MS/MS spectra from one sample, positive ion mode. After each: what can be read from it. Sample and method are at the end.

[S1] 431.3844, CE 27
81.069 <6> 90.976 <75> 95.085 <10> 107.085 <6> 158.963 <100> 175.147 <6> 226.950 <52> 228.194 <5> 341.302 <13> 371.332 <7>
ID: Fragments with one fitting formula: 107.085 C8H11+, 95.085 C7H11+, 81.069 C6H9+. The spectrum may be mixed. Observed at 6.5 min.

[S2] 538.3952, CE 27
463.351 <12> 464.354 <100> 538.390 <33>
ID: Ranked ion formulas (unconfirmed): C27H56NO9+ (68% of fragment height). Observed at 6.6 min.

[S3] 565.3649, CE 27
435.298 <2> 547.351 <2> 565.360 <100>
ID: Ion C29H54N2NaO5S+, likely [M+Na]+ of C29H54N2O5S; structure open. Class: Fatty Acyls. This ion alone may not settle the call. Observed at 6.6 min.
Assigned peaks: 435.298 = C23H44N2NaO2S+; 547.351 = C29H52N2NaO4S+ (H2O lost); 565.360 = C29H54N2NaO5S+ precursor

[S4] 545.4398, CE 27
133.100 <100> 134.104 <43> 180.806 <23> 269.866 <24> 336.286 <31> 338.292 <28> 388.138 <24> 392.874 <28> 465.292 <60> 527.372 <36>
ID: Tentative composition C34H58NO4+. What was isolated is the M+1 isotope of that ion. The spectrum may be mixed. Observed at 6.6 min.

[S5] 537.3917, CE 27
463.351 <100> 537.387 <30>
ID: Tentative composition C33H54NaO4+. Observed at 6.6 min.
Assigned peaks: 463.351 = C30H48NaO2+ (C3H6O2 lost); 537.387 = C33H54NaO4+ precursor

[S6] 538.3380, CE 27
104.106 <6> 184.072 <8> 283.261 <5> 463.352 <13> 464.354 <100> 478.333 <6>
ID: Tentative composition C29H48NO8+. The call may need more than this one scan. Some main peaks are unassigned, so the spectrum may be mixed. The spectrum may be mixed. Observed at 6.5 min.

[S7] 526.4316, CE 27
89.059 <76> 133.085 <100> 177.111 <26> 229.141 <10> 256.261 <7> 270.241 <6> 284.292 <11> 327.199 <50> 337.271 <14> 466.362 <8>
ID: Ion C27H60NO8+, likely [M+NH4]+ of C27H56O8; structure open. Observed at 6.5 min.
Assigned peaks: 229.141 = C12H21O4+; 256.261 = C16H34NO+; 270.241 = C16H32NO2+; 284.292 = C18H38NO+; 327.199 = C14H31O8+
Ranked candidates for C27H56O8 [M+NH4]+: CCCCCCCCCCCCCOCCOCCOCCOCCOCCOCCOCCO 0.13; CCCCCCCCCCCC(C)OCCOCCOCCOCCOCCOCCOCCO (in silico) 0.04; not listed 0.83

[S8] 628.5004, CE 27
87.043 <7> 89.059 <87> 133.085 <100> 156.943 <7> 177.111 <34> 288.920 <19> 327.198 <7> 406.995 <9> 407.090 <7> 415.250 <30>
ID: [M+NH4]+ of C32H66O10; a weak lead is CCCCCCCCCCCCCCOCCOCCOCCOCCOCCOCCOCCOCCOCCO or something close to it. Class: Organooxygen compounds. Observed at 6.5 min.
Assigned peaks: 87.043 = C4H7O2+; 89.059 = C4H9O2+; 133.085 = C6H13O3+; 177.111 = C8H17O4+; 327.198 = C14H31O8+; 415.250 = C18H39O10+
Ranked candidates for C32H66O10 [M+NH4]+: CCCCCCCCCCCCCCOCCOCCOCCOCCOCCOCCOCCOCCOCCO 0.63; not listed 0.37

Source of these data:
Sample origin: Helicoverpa armigera
Acquired on: Thermo Fusion Tribrid Orbitrap
Study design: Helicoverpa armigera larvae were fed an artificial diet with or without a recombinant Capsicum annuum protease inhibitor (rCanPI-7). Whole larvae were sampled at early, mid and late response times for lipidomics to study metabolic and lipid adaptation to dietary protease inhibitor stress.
Sample metadata: material: whole larvae; time: late response (48 h); treatment: artificial diet with rCanPI-7 protease inhibitor; method: positive mode; medium: artificial diet
Project: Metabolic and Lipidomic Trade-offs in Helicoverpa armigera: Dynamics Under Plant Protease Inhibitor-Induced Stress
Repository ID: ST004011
